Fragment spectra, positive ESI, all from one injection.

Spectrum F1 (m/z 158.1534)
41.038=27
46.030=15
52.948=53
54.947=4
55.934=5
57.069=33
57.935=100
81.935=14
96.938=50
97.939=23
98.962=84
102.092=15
Best ion formula, uncertain: C9H20NO+. The call may need more than this one scan. Some main peaks are unassigned, so the spectrum may be mixed.

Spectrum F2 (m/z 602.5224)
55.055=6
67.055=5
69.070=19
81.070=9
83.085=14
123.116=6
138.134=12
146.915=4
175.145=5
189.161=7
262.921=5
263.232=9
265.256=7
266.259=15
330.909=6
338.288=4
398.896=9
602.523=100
Fragments with one fitting formula: 83.085 C6H11+, 81.070 C6H9+, 69.070 C5H9+, 67.055 C5H7+, 55.055 C4H7+. No confident formula. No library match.

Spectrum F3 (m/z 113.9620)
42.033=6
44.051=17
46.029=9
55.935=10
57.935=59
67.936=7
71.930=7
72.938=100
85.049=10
Reads as inorganic or metal-containing ion. (p = 0.80).

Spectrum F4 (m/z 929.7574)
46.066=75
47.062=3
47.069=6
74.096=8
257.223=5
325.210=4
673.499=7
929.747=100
Fragments with one fitting formula: 74.096 C4H12N+, 46.066 C2H8N+. No confident formula. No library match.

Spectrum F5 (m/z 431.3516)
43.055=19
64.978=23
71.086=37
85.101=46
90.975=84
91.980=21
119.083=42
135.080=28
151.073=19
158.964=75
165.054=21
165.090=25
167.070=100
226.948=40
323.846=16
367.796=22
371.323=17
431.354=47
Best ion formula, uncertain: C28H47O3+. Some main peaks are unassigned, so the spectrum may be mixed.

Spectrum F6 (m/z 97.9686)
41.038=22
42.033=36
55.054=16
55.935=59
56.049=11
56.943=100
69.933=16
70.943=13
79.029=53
Reads as inorganic or metal-containing ion. (p = 0.80).

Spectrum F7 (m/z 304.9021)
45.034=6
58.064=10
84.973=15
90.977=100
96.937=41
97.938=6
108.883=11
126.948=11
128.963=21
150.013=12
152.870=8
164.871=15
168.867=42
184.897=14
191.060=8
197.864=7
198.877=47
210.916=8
Reads as inorganic or metal-containing ion. (p = 0.80).

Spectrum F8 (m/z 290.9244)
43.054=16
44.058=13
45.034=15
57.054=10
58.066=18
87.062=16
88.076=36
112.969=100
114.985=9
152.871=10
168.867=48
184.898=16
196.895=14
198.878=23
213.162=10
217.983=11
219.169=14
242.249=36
Fragments with one fitting formula: 88.076 C4H10NO+, 45.034 C2H5O+, 43.054 C3H7+. No confident formula. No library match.

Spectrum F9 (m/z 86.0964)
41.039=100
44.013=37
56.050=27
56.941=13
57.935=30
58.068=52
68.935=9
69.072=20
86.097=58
Ion C5H12N+, likely [M+H]+ of C5H11N; structure open.

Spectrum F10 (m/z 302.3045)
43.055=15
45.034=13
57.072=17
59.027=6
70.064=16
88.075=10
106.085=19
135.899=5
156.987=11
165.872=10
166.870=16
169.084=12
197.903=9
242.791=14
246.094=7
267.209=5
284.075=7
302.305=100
Ion C18H40NO2+, likely [M+H]+ of C18H39NO2; structure open.

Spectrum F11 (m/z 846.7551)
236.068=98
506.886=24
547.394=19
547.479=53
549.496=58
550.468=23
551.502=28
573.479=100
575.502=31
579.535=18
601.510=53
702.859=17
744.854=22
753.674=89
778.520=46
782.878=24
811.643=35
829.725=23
The ion is C53H100NO6+.

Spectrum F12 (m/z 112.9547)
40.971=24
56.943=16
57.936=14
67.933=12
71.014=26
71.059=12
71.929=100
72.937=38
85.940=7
Reads as inorganic or metal-containing ion. (p = 0.80).

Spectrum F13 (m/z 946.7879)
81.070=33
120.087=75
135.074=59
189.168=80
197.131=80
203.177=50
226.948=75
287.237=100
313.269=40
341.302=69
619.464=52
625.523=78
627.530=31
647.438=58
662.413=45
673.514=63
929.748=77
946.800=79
The ion is C61H104NO6+.

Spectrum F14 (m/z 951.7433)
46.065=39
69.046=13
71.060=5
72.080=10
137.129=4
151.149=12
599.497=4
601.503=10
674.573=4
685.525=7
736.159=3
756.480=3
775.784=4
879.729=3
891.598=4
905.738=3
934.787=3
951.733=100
Best ion formula, uncertain: C61H100NaO6+. This ion alone may not settle the call.

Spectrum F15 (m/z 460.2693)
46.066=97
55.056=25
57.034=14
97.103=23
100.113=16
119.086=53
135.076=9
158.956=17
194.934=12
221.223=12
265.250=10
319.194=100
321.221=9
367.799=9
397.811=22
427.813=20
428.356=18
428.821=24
Fragments with one fitting formula: 119.086 C9H11+, 100.113 C6H14N+, 57.034 C3H5O+, 46.066 C2H8N+. No confident formula. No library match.

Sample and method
Organism or sample type: Homo sapiens
Instrument: 6545 Q-TOF LC/MS
Title: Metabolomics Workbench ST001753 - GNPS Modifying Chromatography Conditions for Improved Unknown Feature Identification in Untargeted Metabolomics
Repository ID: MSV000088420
